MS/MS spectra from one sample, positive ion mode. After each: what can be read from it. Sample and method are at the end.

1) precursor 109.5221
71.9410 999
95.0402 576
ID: Likely inorganic or metal-containing ion. A better scan would help confirm this. Confidence 0.74. It comes off at 15.6 min.

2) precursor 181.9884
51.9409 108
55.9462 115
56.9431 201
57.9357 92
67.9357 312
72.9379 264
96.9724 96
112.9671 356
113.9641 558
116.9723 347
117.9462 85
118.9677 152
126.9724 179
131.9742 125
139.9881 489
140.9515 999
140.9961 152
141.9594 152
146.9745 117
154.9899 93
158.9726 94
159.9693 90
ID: Likely inorganic or metal-containing ion. Confidence 0.80. It comes off at 15.6 min.

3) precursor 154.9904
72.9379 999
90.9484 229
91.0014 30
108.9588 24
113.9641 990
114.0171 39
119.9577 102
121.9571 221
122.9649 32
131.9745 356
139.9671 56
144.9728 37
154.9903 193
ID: Likely inorganic or metal-containing ion. Confidence 0.80. It comes off at 15.6 min.

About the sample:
Source: Mus musculus domesticus
Mass spectrometer: Q Exactive
Sample metadata: material: serum
Dataset: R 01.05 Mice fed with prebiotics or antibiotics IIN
